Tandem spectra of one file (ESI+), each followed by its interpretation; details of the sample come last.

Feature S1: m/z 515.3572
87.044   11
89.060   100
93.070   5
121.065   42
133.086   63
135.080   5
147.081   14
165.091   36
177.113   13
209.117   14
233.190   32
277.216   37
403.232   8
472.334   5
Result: [M+H]+ of C28H50O8; best candidate, uncertain: CC(C)(C)CC(C)(C)c1ccc(OCCOCCOCCOCCOCCOCCOCCO)cc1. Likely class: Benzene and substituted derivatives. Estimated probability 0.70. Retention time: 10.4 min.
Candidates for C28H50O8 [M+H]+, with the chance of each: CC(C)(C)CC(C)(C)c1ccc(OCCOCCOCCOCCOCCOCCOCCO)cc1, p=70%; something else, p=30%
Annotated peaks: m/z 403.232 C20H35O8+; m/z 277.216 C18H29O2+; m/z 233.190 C16H25O+; m/z 209.117 C12H17O3+; m/z 165.091 C10H13O2+; m/z 147.081 C10H11O+; m/z 135.080 C9H11O+; m/z 121.065 C8H9O+; m/z 93.070 C7H9+; m/z 87.044 C4H7O2+

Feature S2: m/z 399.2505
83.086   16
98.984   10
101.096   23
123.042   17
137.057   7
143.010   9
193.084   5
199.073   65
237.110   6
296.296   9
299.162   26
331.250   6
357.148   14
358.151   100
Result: Composition C18H40O7P+; not identified further. Retention time: 10.5 min.

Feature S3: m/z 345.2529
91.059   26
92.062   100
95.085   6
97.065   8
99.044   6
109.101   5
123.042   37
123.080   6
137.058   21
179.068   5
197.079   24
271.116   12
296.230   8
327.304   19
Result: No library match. No formula scored well. Fragments with one fitting formula: 109.101 C8H13+, 99.044 C5H7O2+, 97.065 C6H9O+, 95.085 C7H11+. Retention time: 10.5 min.

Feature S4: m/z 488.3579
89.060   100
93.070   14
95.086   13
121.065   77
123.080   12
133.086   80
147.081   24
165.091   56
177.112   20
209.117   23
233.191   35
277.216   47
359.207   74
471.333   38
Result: [M+NH4]+ of C26H46O7; best candidate, uncertain: CC(C)(C)CC(C)(C)c1ccc(OCCOCCOCCOCCOCCOCCO)cc1. Likely class: Benzene and substituted derivatives. Estimated probability 0.51. Retention time: 10.5 min.
Candidates for C26H46O7 [M+NH4]+, with the chance of each: CC(C)(C)CC(C)(C)c1ccc(OCCOCCOCCOCCOCCOCCO)cc1, p=51%; something else, p=49%
Annotated peaks: m/z 471.333 C26H47O7+ (NH3 lost); m/z 359.207 C18H31O7+; m/z 233.191 C16H25O+; m/z 209.117 C12H17O3+; m/z 165.091 C10H13O2+; m/z 147.081 C10H11O+; m/z 121.065 C8H9O+; m/z 95.086 C7H11+; m/z 93.070 C7H9+

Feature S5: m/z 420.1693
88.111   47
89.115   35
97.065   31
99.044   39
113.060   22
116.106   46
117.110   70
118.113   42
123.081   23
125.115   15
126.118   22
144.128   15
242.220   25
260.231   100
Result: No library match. No formula scored well. Fragments with one fitting formula: 113.060 C6H9O2+, 99.044 C5H7O2+, 97.065 C6H9O+. Retention time: 10.6 min.

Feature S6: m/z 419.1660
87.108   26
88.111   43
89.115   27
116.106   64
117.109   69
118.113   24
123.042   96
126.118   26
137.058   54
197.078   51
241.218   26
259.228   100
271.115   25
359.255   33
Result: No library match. No formula scored well. Retention time: 10.6 min.

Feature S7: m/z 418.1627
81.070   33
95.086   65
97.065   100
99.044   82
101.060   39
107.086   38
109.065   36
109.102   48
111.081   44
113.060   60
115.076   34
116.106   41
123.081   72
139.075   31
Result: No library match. Formula candidates: C23H25NNaO5+ 0.15. Fragments with one fitting formula: 115.076 C6H11O2+, 113.060 C6H9O2+, 111.081 C7H11O+, 109.102 C8H13+, 109.065 C7H9O+, 107.086 C8H11+, 101.060 C5H9O2+, 99.044 C5H7O2+, 97.065 C6H9O+, 95.086 C7H11+, 81.070 C6H9+. Retention time: 10.6 min.

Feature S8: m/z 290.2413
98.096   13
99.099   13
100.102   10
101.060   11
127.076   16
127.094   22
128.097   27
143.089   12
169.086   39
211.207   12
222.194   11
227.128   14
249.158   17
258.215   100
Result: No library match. No formula scored well. Neutral losses: CH4O to 258.215. Retention time: 10.6 min.

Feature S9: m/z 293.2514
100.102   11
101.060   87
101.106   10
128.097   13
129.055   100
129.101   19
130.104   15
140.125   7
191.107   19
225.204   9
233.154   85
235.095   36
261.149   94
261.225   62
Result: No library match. No formula scored well. Neutral losses: CH4O to 261.225. Retention time: 10.6 min.

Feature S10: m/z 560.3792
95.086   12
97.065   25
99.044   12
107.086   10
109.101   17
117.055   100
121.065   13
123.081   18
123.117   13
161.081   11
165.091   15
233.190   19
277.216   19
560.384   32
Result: C29H54NO9+; most likely C29H50O9 as [M+NH4]+. No structure assigned. This scan alone may not settle the call. Estimated probability 0.86. Retention time: 10.8 min.
Candidates for C29H50O9 [M+NH4]+, with the chance of each: COC(=O)COCCOCCOCCOCCOCCOCCOc1ccc(C(C)(C)CC(C)(C)C)cc1 (in silico), p=18%; CCCCCCCCc1ccc(OCCOCCOCCOCCOCCOCCOCC(=O)OC)cc1, p=3%; something else, p=79%
Annotated peaks: m/z 560.384 C29H54NO9+ (precursor); m/z 277.216 C18H29O2+; m/z 233.190 C16H25O+; m/z 165.091 C10H13O2+; m/z 161.081 C7H13O4+; m/z 123.117 C9H15+; m/z 121.065 C8H9O+; m/z 117.055 C5H9O3+; m/z 109.101 C8H13+; m/z 107.086 C8H11+; m/z 99.044 C5H7O2+; m/z 97.065 C6H9O+; m/z 95.086 C7H11+

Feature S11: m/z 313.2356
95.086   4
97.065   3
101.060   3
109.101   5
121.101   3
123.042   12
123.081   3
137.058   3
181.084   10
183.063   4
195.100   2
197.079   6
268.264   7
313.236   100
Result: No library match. No formula scored well. Fragments with one fitting formula: 121.101 C9H13+, 109.101 C8H13+, 101.060 C5H9O2+, 97.065 C6H9O+, 95.086 C7H11+. Retention time: 10.8 min.

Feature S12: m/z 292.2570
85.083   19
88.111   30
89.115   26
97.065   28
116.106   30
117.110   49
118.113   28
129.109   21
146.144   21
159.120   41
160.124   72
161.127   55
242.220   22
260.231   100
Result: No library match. No formula scored well. Neutral losses: CH4O to 260.231. Retention time: 10.8 min.

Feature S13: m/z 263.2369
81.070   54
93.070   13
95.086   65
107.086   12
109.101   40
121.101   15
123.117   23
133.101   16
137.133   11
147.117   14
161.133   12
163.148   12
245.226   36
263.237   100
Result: Composition C18H31O+; not identified further. Likely class: Fatty Acyls. Estimated probability 1.00. Retention time: 10.9 min.
Annotated peaks: m/z 263.237 C18H31O+ (precursor); m/z 245.226 C18H29+ (H2O lost); m/z 163.148 C12H19+; m/z 161.133 C12H17+; m/z 147.117 C11H15+; m/z 137.133 C10H17+; m/z 133.101 C10H13+; m/z 123.117 C9H15+; m/z 121.101 C9H13+; m/z 109.101 C8H13+; m/z 107.086 C8H11+; m/z 95.086 C7H11+; m/z 93.070 C7H9+; m/z 81.070 C6H9+

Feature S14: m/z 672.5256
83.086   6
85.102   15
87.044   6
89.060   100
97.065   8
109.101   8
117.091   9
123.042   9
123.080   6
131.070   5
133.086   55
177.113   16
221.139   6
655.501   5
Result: Tentatively CCCCCCCCCCCCCCOCCOCCOCCOCCOCCOCCOCCOCCOCCOCCO or a related isomer (C34H70O11, [M+NH4]+). Likely class: Organooxygen compounds. Estimated probability 0.63. Retention time: 11.3 min.
Candidates for C34H70O11 [M+NH4]+, with the chance of each: CCCCCCCCCCCCCCOCCOCCOCCOCCOCCOCCOCCOCCOCCOCCO, p=63%; something else, p=37%
Annotated peaks: m/z 655.501 C34H71O11+ (NH3 lost); m/z 221.139 C10H21O5+; m/z 177.113 C8H17O4+; m/z 133.086 C6H13O3+; m/z 131.070 C6H11O3+; m/z 117.091 C6H13O2+; m/z 109.101 C8H13+; m/z 97.065 C6H9O+; m/z 89.060 C4H9O2+; m/z 87.044 C4H7O2+; m/z 85.102 C6H13+; m/z 83.086 C6H11+

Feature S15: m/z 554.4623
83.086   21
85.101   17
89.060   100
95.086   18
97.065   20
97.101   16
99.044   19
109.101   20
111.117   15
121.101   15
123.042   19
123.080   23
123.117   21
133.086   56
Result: C29H64NO8+; most likely C29H60O8 as [M+NH4]+. No structure assigned. Likely class: Organooxygen compounds. This scan alone may not settle the call. Estimated probability 0.86. Retention time: 11.6 min.
Candidates for C29H60O8 [M+NH4]+, with the chance of each: CCCCCCCCCCCCCCCOCCOCCOCCOCCOCCOCCOCCO, p=39%; something else, p=61%
Annotated peaks: m/z 123.117 C9H15+; m/z 121.101 C9H13+; m/z 111.117 C8H15+; m/z 109.101 C8H13+; m/z 99.044 C5H7O2+; m/z 97.101 C7H13+; m/z 97.065 C6H9O+; m/z 95.086 C7H11+; m/z 85.101 C6H13+; m/z 83.086 C6H11+

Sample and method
Source given for the study: environmental samples
Acquired on: Q Exactive
Study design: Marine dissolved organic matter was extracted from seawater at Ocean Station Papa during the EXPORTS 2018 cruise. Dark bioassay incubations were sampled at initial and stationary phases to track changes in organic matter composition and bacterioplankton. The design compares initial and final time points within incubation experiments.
Sample metadata: time: initial; material: seawater dissolved organic matter extract; setting: dark incubation experiment; extract: PPL solid-phase extraction, methanol eluate
Title: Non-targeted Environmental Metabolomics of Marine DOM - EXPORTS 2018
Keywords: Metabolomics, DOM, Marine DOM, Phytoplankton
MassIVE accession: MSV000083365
